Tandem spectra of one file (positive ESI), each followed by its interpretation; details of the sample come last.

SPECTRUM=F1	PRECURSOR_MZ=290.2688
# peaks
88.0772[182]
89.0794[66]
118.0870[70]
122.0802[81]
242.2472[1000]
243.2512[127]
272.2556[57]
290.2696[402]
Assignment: Ion C16H36NO3+, likely [M+H]+ of C16H35NO3; structure open. RT = 5.8 min.
Peak assignments: 290.2696 = C16H36NO3+ (precursor); 242.2472 = C15H32NO+ loss of CH4O2; 122.0802 = C4H12NO3+; 118.0870 = C5H12NO2+
Ranked candidates for C16H35NO3 [M+H]+: 0.46 N,N-bis(2-hydroxyethyl)dodecan-1-amine oxide, CCCCCCCCCCCC[N+]([O-])(CCO)CCO; 0.54 other

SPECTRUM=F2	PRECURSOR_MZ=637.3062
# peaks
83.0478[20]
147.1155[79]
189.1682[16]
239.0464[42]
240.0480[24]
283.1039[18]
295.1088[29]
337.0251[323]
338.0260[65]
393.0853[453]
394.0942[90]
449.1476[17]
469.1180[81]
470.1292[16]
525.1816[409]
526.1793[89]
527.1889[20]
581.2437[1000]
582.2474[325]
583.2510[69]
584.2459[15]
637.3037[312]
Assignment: Tentative composition C33H51O8P2+. RT = 8.8 min.
Peak assignments: 637.3037 = C33H51O8P2+ (precursor); 581.2437 = C29H43O8P2+ loss of C4H8; 525.1816 = C25H35O8P2+; 469.1180 = C21H27O8P2+; 393.0853 = C15H23O8P2+; 239.0464 = C11H12O4P+; 147.1155 = C11H15+
Ranked candidates for C33H50O8P2 [M+H]+: 0.47 CC(C)(C)c1ccc(OP2(=O)OCC3(CO2)COP(=O)(Oc2ccc(C(C)(C)C)cc2C(C)(C)C)OC3)c(C(C)(C)C)c1; 0.53 other

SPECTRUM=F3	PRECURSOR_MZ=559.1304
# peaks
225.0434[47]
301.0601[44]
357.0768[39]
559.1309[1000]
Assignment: Likely siloxane background ion. A better scan would help confirm this. RT = 8.9 min

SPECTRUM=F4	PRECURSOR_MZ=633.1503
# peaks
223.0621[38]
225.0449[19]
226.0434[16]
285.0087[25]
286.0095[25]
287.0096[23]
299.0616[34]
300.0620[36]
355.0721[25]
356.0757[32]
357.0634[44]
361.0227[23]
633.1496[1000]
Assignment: Likely siloxane background ion. RT = 9.5 min

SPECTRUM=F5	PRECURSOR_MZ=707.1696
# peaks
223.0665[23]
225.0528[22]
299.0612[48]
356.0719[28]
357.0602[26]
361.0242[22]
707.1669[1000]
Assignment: Likely siloxane background ion. A better scan would help confirm this. RT = 10.0 min

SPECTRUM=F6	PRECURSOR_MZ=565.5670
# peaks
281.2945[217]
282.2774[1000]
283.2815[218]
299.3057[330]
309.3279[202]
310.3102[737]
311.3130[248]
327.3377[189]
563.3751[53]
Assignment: [M+H]+ of C36H72N2O2; probably N-[2-(hexadecanoylamino)ethyl]octadecanamide, CCCCCCCCCCCCCCCCCC(=O)NCCNC(=O)CCCCCCCCCCCCCCC or a near isomer. Class: Fatty Acyls. RT = 10.3 min.
Peak assignments: 327.3377 = C20H43N2O+; 310.3102 = C20H40NO+; 309.3279 = C20H41N2+; 299.3057 = C18H39N2O+; 282.2774 = C18H36NO+; 281.2945 = C18H37N2+
Ranked candidates for C36H72N2O2 [M+H]+: 0.73 N-[2-(hexadecanoylamino)ethyl]octadecanamide, CCCCCCCCCCCCCCCCCC(=O)NCCNC(=O)CCCCCCCCCCCCCCC; 0.27 other

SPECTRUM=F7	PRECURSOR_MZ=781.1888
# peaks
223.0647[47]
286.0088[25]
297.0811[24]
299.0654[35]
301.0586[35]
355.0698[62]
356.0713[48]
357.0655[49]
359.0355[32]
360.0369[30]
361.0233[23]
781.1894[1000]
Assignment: Likely siloxane background ion. RT = 10.5 min

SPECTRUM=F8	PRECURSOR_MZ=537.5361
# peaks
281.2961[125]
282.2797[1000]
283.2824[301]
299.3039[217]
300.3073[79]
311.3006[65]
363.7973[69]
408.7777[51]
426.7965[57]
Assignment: Tentatively N-[2-(hexadecanoylamino)ethyl]hexadecanamide, CCCCCCCCCCCCCCCC(=O)NCCNC(=O)CCCCCCCCCCCCCCC or a related isomer (C34H68N2O2, [M+H]+). RT = 10.7 min.
Peak assignments: 299.3039 = C18H39N2O+; 282.2797 = C18H36NO+; 281.2961 = C18H37N2+
Ranked candidates for C34H68N2O2 [M+H]+: 0.67 N-[2-(hexadecanoylamino)ethyl]hexadecanamide, CCCCCCCCCCCCCCCC(=O)NCCNC(=O)CCCCCCCCCCCCCCC; 0.33 other

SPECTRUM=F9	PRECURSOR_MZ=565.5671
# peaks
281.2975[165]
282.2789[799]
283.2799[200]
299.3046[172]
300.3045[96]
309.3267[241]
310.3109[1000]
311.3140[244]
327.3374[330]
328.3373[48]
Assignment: [M+H]+ of C36H72N2O2; probably N-[2-(hexadecanoylamino)ethyl]octadecanamide, CCCCCCCCCCCCCCCCCC(=O)NCCNC(=O)CCCCCCCCCCCCCCC or a near isomer. RT = 10.8 min.
Peak assignments: 327.3374 = C20H43N2O+; 310.3109 = C20H40NO+; 309.3267 = C20H41N2+; 299.3046 = C18H39N2O+; 282.2789 = C18H36NO+
Ranked candidates for C36H72N2O2 [M+H]+: 0.73 N-[2-(hexadecanoylamino)ethyl]octadecanamide, CCCCCCCCCCCCCCCCCC(=O)NCCNC(=O)CCCCCCCCCCCCCCC; 0.27 other

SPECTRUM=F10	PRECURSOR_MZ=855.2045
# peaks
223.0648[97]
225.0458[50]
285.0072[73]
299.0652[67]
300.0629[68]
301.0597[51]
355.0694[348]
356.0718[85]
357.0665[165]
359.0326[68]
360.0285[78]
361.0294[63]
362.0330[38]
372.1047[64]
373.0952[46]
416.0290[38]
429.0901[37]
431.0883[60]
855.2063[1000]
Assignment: Likely siloxane background ion. RT = 10.9 min

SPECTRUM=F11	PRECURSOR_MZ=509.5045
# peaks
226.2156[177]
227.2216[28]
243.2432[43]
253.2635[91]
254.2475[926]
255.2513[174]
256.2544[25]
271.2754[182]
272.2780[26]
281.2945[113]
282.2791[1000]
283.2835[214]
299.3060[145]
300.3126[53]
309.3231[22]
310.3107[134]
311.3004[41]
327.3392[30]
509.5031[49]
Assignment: Tentatively N-[2-(tetradecanoylamino)ethyl]hexadecanamide, CCCCCCCCCCCCCCCC(=O)NCCNC(=O)CCCCCCCCCCCCC or a related isomer (C32H64N2O2, [M+H]+). RT = 11.1 min.
Peak assignments: 509.5031 = C32H65N2O2+ (precursor); 310.3107 = C20H40NO+; 299.3060 = C18H39N2O+; 282.2791 = C18H36NO+; 281.2945 = C18H37N2+; 271.2754 = C16H35N2O+; 254.2475 = C16H32NO+; 253.2635 = C16H33N2+; 243.2432 = C14H31N2O+; 226.2156 = C14H28NO+
Ranked candidates for C32H64N2O2 [M+H]+: 0.50 N-[2-(tetradecanoylamino)ethyl]hexadecanamide, CCCCCCCCCCCCCCCC(=O)NCCNC(=O)CCCCCCCCCCCCC; 0.50 other

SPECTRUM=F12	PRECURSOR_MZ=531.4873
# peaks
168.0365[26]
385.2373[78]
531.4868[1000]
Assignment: Composition C32H64N2NaO2+; not identified further. Another ion of the same compound would help confirm this. RT = 11.1 min

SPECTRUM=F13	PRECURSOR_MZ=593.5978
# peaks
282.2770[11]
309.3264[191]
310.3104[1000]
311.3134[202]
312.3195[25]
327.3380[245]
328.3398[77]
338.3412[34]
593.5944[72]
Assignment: [M+H]+ of C38H76N2O2; probably CCCCCCCCCCCCCCCCCC(=O)NCCNC(=O)CCCCCCCCCCCCCCCCC or a near isomer. Class: Fatty Acyls. RT = 11.8 min.
Peak assignments: 593.5944 = C38H77N2O2+ (precursor); 327.3380 = C20H43N2O+; 310.3104 = C20H40NO+; 309.3264 = C20H41N2+
Ranked candidates for C38H76N2O2 [M+H]+: 0.75 CCCCCCCCCCCCCCCCCC(=O)NCCNC(=O)CCCCCCCCCCCCCCCCC; 0.25 other

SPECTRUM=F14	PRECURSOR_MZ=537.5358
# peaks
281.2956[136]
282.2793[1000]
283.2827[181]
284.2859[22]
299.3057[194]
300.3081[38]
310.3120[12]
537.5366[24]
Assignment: Tentatively N-[2-(hexadecanoylamino)ethyl]hexadecanamide, CCCCCCCCCCCCCCCC(=O)NCCNC(=O)CCCCCCCCCCCCCCC or a related isomer (C34H68N2O2, [M+H]+). RT = 12.0 min.
Peak assignments: 537.5366 = C34H69N2O2+ (precursor); 299.3057 = C18H39N2O+; 282.2793 = C18H36NO+; 281.2956 = C18H37N2+
Ranked candidates for C34H68N2O2 [M+H]+: 0.68 N-[2-(hexadecanoylamino)ethyl]hexadecanamide, CCCCCCCCCCCCCCCC(=O)NCCNC(=O)CCCCCCCCCCCCCCC; 0.32 other

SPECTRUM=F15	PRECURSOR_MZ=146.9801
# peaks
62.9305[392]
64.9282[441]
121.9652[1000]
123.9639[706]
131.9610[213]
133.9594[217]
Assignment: Likely inorganic or metal-containing ion. RT = 12.3 min

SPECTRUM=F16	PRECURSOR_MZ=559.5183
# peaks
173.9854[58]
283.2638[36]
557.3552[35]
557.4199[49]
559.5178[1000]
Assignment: Likely inorganic or metal-containing ion. A better scan would help confirm this. RT = 12.5 min

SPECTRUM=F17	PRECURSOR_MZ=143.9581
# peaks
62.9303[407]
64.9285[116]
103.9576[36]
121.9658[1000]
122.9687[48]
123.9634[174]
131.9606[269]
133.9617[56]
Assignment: Likely inorganic or metal-containing ion. RT = 12.5 min

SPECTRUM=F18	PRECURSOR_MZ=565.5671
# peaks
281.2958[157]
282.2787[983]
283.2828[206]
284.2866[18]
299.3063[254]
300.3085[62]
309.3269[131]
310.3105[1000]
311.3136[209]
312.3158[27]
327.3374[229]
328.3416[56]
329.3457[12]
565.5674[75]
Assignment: [M+H]+ of C36H72N2O2; probably N-[2-(hexadecanoylamino)ethyl]octadecanamide, CCCCCCCCCCCCCCCCCC(=O)NCCNC(=O)CCCCCCCCCCCCCCC or a near isomer. RT = 13.1 min.
Peak assignments: 565.5674 = C36H73N2O2+ (precursor); 327.3374 = C20H43N2O+; 310.3105 = C20H40NO+; 309.3269 = C20H41N2+; 299.3063 = C18H39N2O+; 282.2787 = C18H36NO+; 281.2958 = C18H37N2+
Ranked candidates for C36H72N2O2 [M+H]+: 0.73 N-[2-(hexadecanoylamino)ethyl]octadecanamide, CCCCCCCCCCCCCCCCCC(=O)NCCNC(=O)CCCCCCCCCCCCCCC; 0.27 other

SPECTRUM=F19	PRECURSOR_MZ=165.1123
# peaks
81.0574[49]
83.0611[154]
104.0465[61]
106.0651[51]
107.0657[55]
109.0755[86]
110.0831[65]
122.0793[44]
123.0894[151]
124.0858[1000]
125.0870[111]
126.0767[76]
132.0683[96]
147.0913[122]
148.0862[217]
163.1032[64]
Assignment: Tentative composition C8H13N4+. RT = 13.1 min.
Peak assignments: 148.0862 = C8H10N3+ loss of NH3; 124.0858 = C6H10N3+ loss of C2H3N; 109.0755 = C6H9N2+ loss of C2H4N2; 106.0651 = C7H8N+ loss of CH5N3; 83.0611 = C4H7N2+ loss of C4H6N2

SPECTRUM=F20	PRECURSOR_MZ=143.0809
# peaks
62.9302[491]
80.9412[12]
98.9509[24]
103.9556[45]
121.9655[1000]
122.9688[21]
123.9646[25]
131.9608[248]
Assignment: Tentative composition C6H11N2O2+. Some main peaks are unassigned, so the spectrum may be mixed. RT = 13.1 min

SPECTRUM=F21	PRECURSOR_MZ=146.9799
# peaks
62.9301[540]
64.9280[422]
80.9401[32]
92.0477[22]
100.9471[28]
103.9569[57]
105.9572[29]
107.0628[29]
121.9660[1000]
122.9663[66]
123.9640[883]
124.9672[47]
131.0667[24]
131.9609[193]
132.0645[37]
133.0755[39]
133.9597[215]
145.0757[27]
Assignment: Likely inorganic or metal-containing ion. RT = 13.2 min

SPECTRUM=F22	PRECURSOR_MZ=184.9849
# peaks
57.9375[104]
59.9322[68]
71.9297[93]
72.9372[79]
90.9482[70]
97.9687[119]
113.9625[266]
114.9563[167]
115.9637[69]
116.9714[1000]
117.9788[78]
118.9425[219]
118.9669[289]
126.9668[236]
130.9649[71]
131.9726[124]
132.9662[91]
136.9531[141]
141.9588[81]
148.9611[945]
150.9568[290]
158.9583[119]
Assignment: Likely inorganic or metal-containing ion. RT = 13.3 min

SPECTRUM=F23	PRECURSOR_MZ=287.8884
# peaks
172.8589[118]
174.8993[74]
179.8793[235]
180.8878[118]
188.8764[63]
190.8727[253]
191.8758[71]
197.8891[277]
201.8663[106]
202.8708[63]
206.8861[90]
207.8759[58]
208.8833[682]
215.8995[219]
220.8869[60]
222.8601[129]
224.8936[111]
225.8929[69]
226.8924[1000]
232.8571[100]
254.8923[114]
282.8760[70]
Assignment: Likely inorganic or metal-containing ion. RT = 13.4 min

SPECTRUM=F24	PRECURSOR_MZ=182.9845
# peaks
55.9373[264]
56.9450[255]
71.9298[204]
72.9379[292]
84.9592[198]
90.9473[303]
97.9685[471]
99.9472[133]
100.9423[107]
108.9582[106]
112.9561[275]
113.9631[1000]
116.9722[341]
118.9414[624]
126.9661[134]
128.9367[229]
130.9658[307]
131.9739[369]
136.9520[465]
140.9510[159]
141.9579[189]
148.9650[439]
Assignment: Likely inorganic or metal-containing ion. RT = 13.4 min

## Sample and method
Species: Camellia sinensis
Mass spectrometer: maXis
Preparation in this study: Tea brewed in hot water or dry leaves extracted in ethanol-water (FoodOmics protocol); C18 reversed-phase UHPLC, Bruker maXis Impact HD, ESI positive mode, MS and MS/MS.
Method: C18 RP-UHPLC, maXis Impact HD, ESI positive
Strain: Pu'er tea
Extract: ethanol-water (9:1)
Time: 30 seconds brewing
Brand: Allegro
Material: brewed tea beverage
Dataset: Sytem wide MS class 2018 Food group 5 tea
